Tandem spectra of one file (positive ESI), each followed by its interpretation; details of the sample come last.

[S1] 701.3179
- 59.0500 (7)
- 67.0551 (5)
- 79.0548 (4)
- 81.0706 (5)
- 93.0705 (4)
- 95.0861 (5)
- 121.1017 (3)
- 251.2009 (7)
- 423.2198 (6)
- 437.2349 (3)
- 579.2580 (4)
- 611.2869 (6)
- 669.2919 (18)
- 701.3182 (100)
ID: Precursor loses CH4O to 669.2919. Low-mass fragments fit 121.1017 C9H13+, 95.0861 C7H11+, 93.0705 C7H9+, 79.0548 C6H7+. CE 27.5.

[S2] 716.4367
- 79.0549 (7) = C6H7+
- 87.0447 (8) = C4H7O2+
- 89.0603 (51)
- 91.0548 (9) = C7H7+
- 103.0546 (6) = C8H7+
- 105.0703 (100) = C8H9+
- 119.0859 (5) = C9H11+
- 121.0651 (18) = C8H9O+
- 131.0855 (7) = C10H11+
- 133.0861 (34)
- 147.0805 (31) = C10H11O+
- 149.0963 (6) = C10H13O+
- 177.1124 (12)
- 225.1274 (19) = C16H17O+
ID: Best ion formula, uncertain: C40H62NO10+. Confidence 0.57. CE 27.5.

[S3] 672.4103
- 79.0549 (5) = C6H7+
- 87.0447 (7) = C4H7O2+
- 89.0603 (44)
- 91.0548 (8) = C7H7+
- 103.0546 (7) = C8H7+
- 105.0703 (100) = C8H9+
- 121.0651 (19) = C8H9O+
- 131.0856 (7) = C10H11+
- 133.0861 (31)
- 147.0805 (27) = C10H11O+
- 149.0962 (6) = C10H13O+
- 177.1123 (11)
- 225.1274 (16) = C16H17O+
- 269.1530 (5)
ID: Ion C38H58NO9+, likely [M+NH4]+ of C38H54O9; structure open. Confidence 0.73. CE 27.5.
Possible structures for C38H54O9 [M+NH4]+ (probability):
  CC(OCCOCCOCCOCCOCCOCCOCCOCCOc1ccc(C(C)c2ccccc2)cc1)c1ccccc1 (in silico), p=15%
  other, p=85%

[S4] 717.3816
- 61.0293 (5) = C2H5O2+
- 67.0551 (7) = C5H7+
- 73.0292 (4) = C3H5O2+
- 79.0550 (5) = C6H7+
- 81.0706 (5) = C6H9+
- 85.0291 (4) = C4H5O2+
- 93.0705 (5) = C7H9+
- 95.0861 (4) = C7H11+
- 97.0291 (3) = C5H5O2+
- 107.0861 (4) = C8H11+
- 221.0785 (6) = C10H14NaO4+
- 439.1579 (8) = C19H28NaO10+
- 519.2933 (5) = C27H44NaO8+
- 717.3819 (100) = C37H58NaO12+ precursor
ID: Ion C37H58NaO12+, likely [M+Na]+ of C37H58O12; structure open. Confidence 0.76. CE 27.5.

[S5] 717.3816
- 61.0293 (5) = C2H5O2+
- 67.0551 (4) = C5H7+
- 69.0343 (3) = C4H5O+
- 73.0292 (4) = C3H5O2+
- 79.0550 (5) = C6H7+
- 81.0706 (4) = C6H9+
- 85.0290 (5) = C4H5O2+
- 91.0396 (3) = C3H7O3+
- 93.0704 (5) = C7H9+
- 95.0860 (3) = C7H11+
- 97.0290 (4) = C5H5O2+
- 467.1897 (3) = C21H32NaO10+
- 491.2616 (10) = C25H40NaO8+
- 717.3817 (100) = C37H58NaO12+ precursor
ID: Best ion formula, uncertain: C37H58NaO12+. Confidence 0.58. CE 27.5.

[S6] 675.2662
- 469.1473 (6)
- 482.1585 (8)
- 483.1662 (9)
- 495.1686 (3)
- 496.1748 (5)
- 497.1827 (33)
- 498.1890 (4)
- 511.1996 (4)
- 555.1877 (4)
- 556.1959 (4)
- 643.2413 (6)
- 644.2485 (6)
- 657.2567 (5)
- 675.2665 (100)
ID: Precursor loses H2O to 657.2567, CH4O to 643.2413. Tentative formulas, best first: C35H39N4O10+ (score 0.49, explains 94%). CE 27.5.

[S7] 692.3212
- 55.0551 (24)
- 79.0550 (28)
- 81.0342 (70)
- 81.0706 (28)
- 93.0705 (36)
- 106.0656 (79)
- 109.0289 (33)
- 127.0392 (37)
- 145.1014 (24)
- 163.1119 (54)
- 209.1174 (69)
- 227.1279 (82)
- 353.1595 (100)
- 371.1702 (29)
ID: Low-mass fragments fit 163.1119 C11H15O+, 145.1014 C11H13+, 127.0392 C6H7O3+, 109.0289 C6H5O2+, 106.0656 C7H8N+, 93.0705 C7H9+. Tentative formulas, best first: C42H46NO8+ (score 0.18, explains 73%). CE 27.5.

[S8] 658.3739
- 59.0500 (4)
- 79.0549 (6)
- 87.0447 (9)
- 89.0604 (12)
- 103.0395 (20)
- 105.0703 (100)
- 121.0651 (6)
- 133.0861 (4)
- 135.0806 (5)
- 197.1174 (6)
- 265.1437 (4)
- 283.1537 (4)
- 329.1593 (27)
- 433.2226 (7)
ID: Tentative formulas, best first: C40H52NO7+ (score 0.66, explains 83%). Top candidate: [M+H]+ of C40H51NO7. Under C40H52NO7+: assigned ions: 433.2226 C24H33O7+, 329.1593 C16H25O7+, 283.1537 C15H23O5+, 265.1437 C15H21O4+, 197.1174 C11H17O3+, 135.0806 C9H11O+, 121.0651 C8H9O+, 105.0703 C8H9+, 103.0395 C4H7O3+, 87.0447 C4H7O2+, 79.0549 C6H7+. CE 27.5.

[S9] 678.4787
- 57.0708 (21) = C4H9+
- 71.0864 (37) = C5H11+
- 85.1019 (22) = C6H13+
- 87.0447 (21) = C4H7O2+
- 89.0604 (100) = C4H9O2+
- 91.0549 (10) = C7H7+
- 121.0651 (21) = C8H9O+
- 131.0706 (10) = C6H11O3+
- 133.0862 (66) = C6H13O3+
- 147.0807 (9) = C10H11O+
- 177.1126 (26) = C8H17O4+
- 247.2059 (18) = C17H27O+
- 291.2322 (30) = C19H31O2+
- 661.4496 (8)
ID: [M+NH4]+ of C35H64O11; a weak lead is CCCCCCCCCc1ccc(OCCOCCOCCOCCOCCOCCOCCOCCOCCOCCO)cc1 or something close to it. Confidence 0.52. CE 27.5.
Possible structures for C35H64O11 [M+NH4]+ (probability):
  CCCCCCCCCc1ccc(OCCOCCOCCOCCOCCOCCOCCOCCOCCOCCO)cc1, p=18%
  CCCCCCC(C)(C)c1ccc(OCCOCCOCCOCCOCCOCCOCCOCCOCCOCCO)cc1, p=14%
  CC(C)CC(C)CC(C)c1ccc(OCCOCCOCCOCCOCCOCCOCCOCCOCCOCCO)cc1, p=6%
  other, p=62%

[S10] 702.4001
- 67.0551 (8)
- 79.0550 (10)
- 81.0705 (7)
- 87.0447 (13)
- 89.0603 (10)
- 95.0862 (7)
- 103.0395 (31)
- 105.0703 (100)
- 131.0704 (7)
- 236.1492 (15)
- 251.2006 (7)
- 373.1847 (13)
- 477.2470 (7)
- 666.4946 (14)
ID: Low-mass fragments fit 131.0704 C6H11O3+, 105.0703 C8H9+, 103.0395 C4H7O3+, 95.0862 C7H11+, 89.0603 C4H9O2+, 87.0447 C4H7O2+, 81.0705 C6H9+. CE 27.5.

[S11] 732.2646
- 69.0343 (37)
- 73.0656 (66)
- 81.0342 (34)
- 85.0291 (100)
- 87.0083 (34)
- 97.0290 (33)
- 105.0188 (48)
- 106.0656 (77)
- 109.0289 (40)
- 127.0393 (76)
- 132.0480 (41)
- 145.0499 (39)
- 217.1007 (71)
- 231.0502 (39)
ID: Low-mass fragments fit 145.0499 C6H9O4+, 127.0393 C6H7O3+, 109.0289 C6H5O2+, 106.0656 C7H8N+, 105.0188 C3H5O4+, 97.0290 C5H5O2+, 87.0083 C3H3O3+, 85.0291 C4H5O2+. CE 27.5.

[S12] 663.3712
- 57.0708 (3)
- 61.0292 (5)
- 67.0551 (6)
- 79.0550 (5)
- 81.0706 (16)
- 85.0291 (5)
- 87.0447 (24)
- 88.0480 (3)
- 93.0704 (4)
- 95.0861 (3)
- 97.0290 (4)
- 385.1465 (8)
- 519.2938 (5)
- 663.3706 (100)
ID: Low-mass fragments fit 97.0290 C5H5O2+, 95.0861 C7H11+, 93.0704 C7H9+, 87.0447 C4H7O2+, 85.0291 C4H5O2+. CE 27.5.

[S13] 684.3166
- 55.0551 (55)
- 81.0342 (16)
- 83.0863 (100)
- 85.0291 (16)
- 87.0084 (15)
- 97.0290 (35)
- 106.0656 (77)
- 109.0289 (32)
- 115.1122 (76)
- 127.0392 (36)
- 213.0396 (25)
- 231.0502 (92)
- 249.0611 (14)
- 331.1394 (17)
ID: Low-mass fragments fit 127.0392 C6H7O3+, 115.1122 C7H15O+, 109.0289 C6H5O2+, 106.0656 C7H8N+, 97.0290 C5H5O2+, 87.0084 C3H3O3+, 85.0291 C4H5O2+. CE 27.5.

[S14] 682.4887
- 57.0343 (3) = C3H5O+
- 57.0708 (4) = C4H9+
- 58.0660 (30) = C3H8N+
- 59.0738 (9)
- 60.0817 (8) = C3H10N+
- 144.1020 (11) = C7H14NO2+
- 162.1126 (4) = C7H16NO3+
- 236.1494 (71) = C10H22NO5+
- 426.2480 (3)
- 444.2597 (8) = C22H38NO8+
- 456.3680 (5)
- 474.3791 (12) = C26H52NO6+
- 637.3061 (3)
- 682.4890 (100) = C38H68NO9+ precursor
ID: Best ion formula, uncertain: C38H68NO9+. CE 27.5.

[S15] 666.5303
- 57.0708 (31) = C4H9+
- 67.0551 (25) = C5H7+
- 69.0708 (18) = C5H9+
- 71.0864 (22) = C5H11+
- 79.0551 (18) = C6H7+
- 81.0706 (22) = C6H9+
- 91.0549 (35) = C7H7+
- 93.0703 (14) = C7H9+
- 95.0861 (22) = C7H11+
- 105.0705 (21) = C8H9+
- 117.0702 (15) = C9H9+
- 119.0860 (14) = C9H11+
- 313.2738 (100) = C19H37O3+
- 491.3742 (19) = C30H51O5+
ID: Best ion formula, uncertain: C39H72NO7+. CE 27.5.

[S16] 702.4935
- 67.0551 (46) = C5H7+
- 79.0549 (21) = C6H7+
- 81.0706 (42) = C6H9+
- 91.0548 (20) = C7H7+
- 93.0704 (26) = C7H9+
- 95.0861 (45) = C7H11+
- 109.1015 (18) = C8H13+
- 121.1014 (40) = C9H13+
- 133.1012 (16) = C10H13+
- 135.1170 (34) = C10H15+
- 147.0441 (47) = C9H7O2+
- 235.2057 (24) = C16H27O+
- 251.2007 (100) = C16H27O2+
- 269.2111 (26) = C16H29O3+
ID: Best ion formula, uncertain: C41H68NO8+. Confidence 0.78. CE 27.5.

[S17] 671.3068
- 105.0704 (5) = C8H9+
- 438.2037 (3) = C24H28N3O5+
- 453.2277 (7) = C27H33O6+
- 497.2522 (5) = C27H35N3O6+•
- 502.2446 (3) = C27H36NO8+
- 525.2483 (4)
- 533.2589 (4) = C35H35NO4+•
- 540.2730 (9)
- 551.2209 (4) = C36H29N3O3+•
- 589.2419 (6) = C32H35N3O8+•
- 611.2479 (11)
- 627.2851 (4)
- 639.2732 (12)
- 671.3069 (100) = C37H43N4O8+ precursor
ID: Ion C37H43N4O8+, likely [M+H]+ of C37H42N4O8; structure open. Likely class: Tetrapyrroles and derivatives. Confidence 0.81. CE 27.5.
Possible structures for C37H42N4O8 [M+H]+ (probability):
  CCC1c2cc3[nH]c(c(C(=O)C(=O)OC)c4nc(cc5[nH]c(cc(n2)C1C)c(C(C)=O)c5C)C(C)C4CCC(=O)OC)c(C(=O)OC)c3C, p=14%
  other, p=86%

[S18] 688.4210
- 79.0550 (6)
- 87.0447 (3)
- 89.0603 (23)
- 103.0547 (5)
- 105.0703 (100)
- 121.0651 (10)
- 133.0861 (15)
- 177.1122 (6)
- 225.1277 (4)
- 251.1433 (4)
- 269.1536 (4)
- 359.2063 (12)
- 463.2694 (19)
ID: Low-mass fragments fit 133.0861 C6H13O3+, 121.0651 C8H9O+, 105.0703 C8H9+, 89.0603 C4H9O2+. Commonly read as 89.0603 (polyethylene glycol unit), though other structures fit. CE 27.5.

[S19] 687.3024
- 209.1071 (6) = C14H13N2+
- 223.1230 (7) = C15H15N2+
- 237.1388 (15) = C16H17N2+
- 238.1467 (7)
- 265.1343 (9) = C17H17N2O+
- 266.1412 (4)
- 325.1541 (8)
- 525.2515 (5) = C31H33N4O4+
- 609.2698 (14) = C32H39N3O9+•
- 623.2505 (5) = C35H35N4O7+
- 627.2816 (32) = C35H39N4O7+
- 637.2670 (6) = C36H37N4O7+
- 655.2762 (100) = C36H39N4O8+
- 687.3011 (5) = C37H43N4O9+ precursor
ID: Ion C37H43N4O9+, likely [M+H]+ of C37H42N4O9; structure open. Confidence 0.82. CE 27.5.

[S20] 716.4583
- 67.0551 (90) = C5H7+
- 71.0499 (19) = C4H7O+
- 79.0550 (50) = C6H7+
- 81.0706 (38) = C6H9+
- 91.0548 (28) = C7H7+
- 93.0705 (57) = C7H9+
- 95.0861 (25) = C7H11+
- 109.1016 (58) = C8H13+
- 119.0859 (20) = C9H11+
- 121.1015 (25) = C9H13+
- 287.1854 (19) = C15H27O5+
- 307.2270 (32) = C19H31O3+
- 461.3265 (100) = C28H45O5+
- 519.3683 (89) = C31H51O6+
ID: Ion C37H66NO12+, likely [M+NH4]+ of C37H62O12; structure open. Confidence 0.86. CE 27.5.

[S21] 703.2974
- 209.1071 (8) = C14H13N2+
- 223.1227 (6) = C15H15N2+
- 224.1308 (6)
- 225.1387 (6) = C15H17N2+
- 237.1387 (16) = C16H17N2+
- 238.1465 (6)
- 265.1337 (9) = C17H17N2O+
- 267.0767 (5) = C15H11N2O3+
- 341.1135 (7) = C18H17N2O5+
- 566.2538 (5)
- 593.2402 (12)
- 611.2501 (5) = C34H35N4O7+
- 653.2608 (100) = C36H37N4O8+
- 685.2885 (11) = C37H41N4O9+
ID: Ion C37H43N4O10+, likely [M+H]+ of C37H42N4O10; structure open. Confidence 0.73. CE 27.5.
Possible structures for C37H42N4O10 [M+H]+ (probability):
  CCC1c2cc3[nH]c(c(C(=O)C(=O)OC)c4nc(cc5[nH]c(cc(n2)C1C)c(C(C)=O)c5C)C(C)(O)C4(O)CCC(=O)OC)c(C(=O)OC)c3C, p=16%
  CCC1(O)c2cc3[nH]c(c(C(=O)C(=O)OC)c4nc(cc5[nH]c(cc(n2)C1(C)O)c(C(C)=O)c5C)C(C)C4CCC(=O)OC)c(C(=O)OC)c3C, p=10%
  other, p=74%

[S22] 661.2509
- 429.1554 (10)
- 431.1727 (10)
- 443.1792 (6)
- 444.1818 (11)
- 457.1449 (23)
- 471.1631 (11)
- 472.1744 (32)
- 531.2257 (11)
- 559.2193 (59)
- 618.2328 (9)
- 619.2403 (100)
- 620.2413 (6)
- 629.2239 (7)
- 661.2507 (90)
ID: Precursor loses C2H2O to 619.2403. Tentative formulas, best first: C34H37N4O10+ (score 0.09, explains 92%). CE 27.5.

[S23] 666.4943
- 57.0344 (5) = C3H5O+
- 57.0708 (4) = C4H9+
- 58.0660 (29) = C3H8N+
- 59.0500 (11) = C3H7O+
- 59.0738 (8)
- 60.0817 (7) = C3H10N+
- 67.0550 (4) = C5H7+
- 144.1021 (14) = C7H14NO2+
- 162.1128 (5) = C7H16NO3+
- 236.1494 (72) = C10H22NO5+
- 428.2648 (10) = C22H38NO7+
- 456.3682 (5) = C26H50NO5+
- 474.3789 (11) = C26H52NO6+
- 666.4941 (100) = C38H68NO8+ precursor
ID: Best ion formula, uncertain: C38H68NO8+. CE 27.5.

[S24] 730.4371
- 67.0551 (77) = C5H7+
- 79.0550 (84) = C6H7+
- 81.0706 (68) = C6H9+
- 91.0548 (49) = C7H7+
- 93.0705 (100) = C7H9+
- 95.0861 (46) = C7H11+
- 105.0704 (41) = C8H9+
- 107.0860 (37) = C8H11+
- 121.1015 (42) = C9H13+
- 135.1170 (39) = C10H15+
- 301.1648 (62) = C15H25O6+
- 307.2268 (99) = C19H31O3+
- 515.3373 (50)
- 533.3480 (90) = C31H49O7+
ID: Ion C37H64NO13+, likely [M+NH4]+ of C37H60O13; structure open. Confidence 0.82. CE 27.5.

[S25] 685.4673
- 67.0551 (39) = C5H7+
- 79.0550 (22) = C6H7+
- 81.0706 (42) = C6H9+
- 93.0705 (25) = C7H9+
- 95.0861 (38) = C7H11+
- 105.0704 (16) = C8H9+
- 107.0860 (14) = C8H11+
- 121.1015 (26) = C9H13+
- 135.0442 (14) = C8H7O2+
- 135.1171 (23) = C10H15+
- 137.0599 (55) = C8H9O2+
- 161.0599 (14) = C10H9O2+
- 163.0391 (100) = C9H7O3+
- 163.0755 (14) = C10H11O2+
ID: Best ion formula, uncertain: C41H65O8+. Confidence 0.88. CE 27.5.

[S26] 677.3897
- 55.0551 (32) = C4H7+
- 67.0551 (65) = C5H7+
- 79.0550 (70) = C6H7+
- 81.0342 (100) = C5H5O+
- 81.0706 (54) = C6H9+
- 91.0549 (47) = C7H7+
- 93.0705 (68) = C7H9+
- 95.0861 (32) = C7H11+
- 105.0704 (48) = C8H9+
- 107.0860 (33) = C8H11+
- 135.1170 (31) = C10H15+
- 227.1277 (49) = C12H19O4+
- 307.2269 (31) = C19H31O3+
- 515.3376 (40) = C31H47O6+
ID: Best ion formula, uncertain: C37H57O11+. Confidence 0.77. CE 27.5.

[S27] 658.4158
- 67.0551 (100) = C5H7+
- 79.0549 (32) = C6H7+
- 81.0706 (43) = C6H9+
- 93.0704 (36) = C7H9+
- 95.0861 (23) = C7H11+
- 109.1015 (77) = C8H13+
- 121.1015 (20) = C9H13+
- 135.1170 (17) = C10H15+
- 173.1172 (19) = C9H17O3+
- 215.1796 (20) = C16H23+
- 229.1435 (100) = C12H21O4+
- 233.1902 (24) = C16H25O+
- 307.2268 (84) = C19H31O3+
- 461.3264 (64) = C28H45O5+
ID: Ion C34H60NO11+, likely [M+NH4]+ of C34H56O11; structure open. Confidence 0.84. CE 27.5.

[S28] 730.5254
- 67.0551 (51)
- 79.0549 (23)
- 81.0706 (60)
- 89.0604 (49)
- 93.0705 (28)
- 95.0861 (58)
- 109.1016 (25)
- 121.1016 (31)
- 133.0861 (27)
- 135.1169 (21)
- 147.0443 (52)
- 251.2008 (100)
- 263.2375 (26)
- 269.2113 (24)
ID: Low-mass fragments fit 135.1169 C10H15+, 133.0861 C6H13O3+, 121.1016 C9H13+, 109.1016 C8H13+, 95.0861 C7H11+, 93.0705 C7H9+, 89.0604 C4H9O2+. Commonly read as 133.0861 (polyethylene glycol unit), 89.0604 (polyethylene glycol unit), though other structures fit. CE 27.5.

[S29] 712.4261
- 55.0551 (26) = C4H7+
- 67.0551 (51) = C5H7+
- 79.0549 (58) = C6H7+
- 81.0706 (47) = C6H9+
- 91.0549 (32) = C7H7+
- 93.0704 (64) = C7H9+
- 95.0861 (30) = C7H11+
- 107.0859 (26) = C8H11+
- 121.1014 (24) = C9H13+
- 135.1169 (31) = C10H15+
- 233.1900 (24) = C16H25O+
- 283.1541 (100) = C15H23O5+
- 307.2268 (99) = C19H31O3+
- 515.3371 (61) = C31H47O6+
ID: Ion C37H62NO12+, likely [M+NH4]+ of C37H58O12; structure open. Confidence 0.85. CE 27.5.

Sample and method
Study organism: Adiantum capillus-veneris
Mass spectrometer: Q Exactive
Title: Reference metabolome of Adiantum capillus-veneris, several tissues, redundant spectra removed
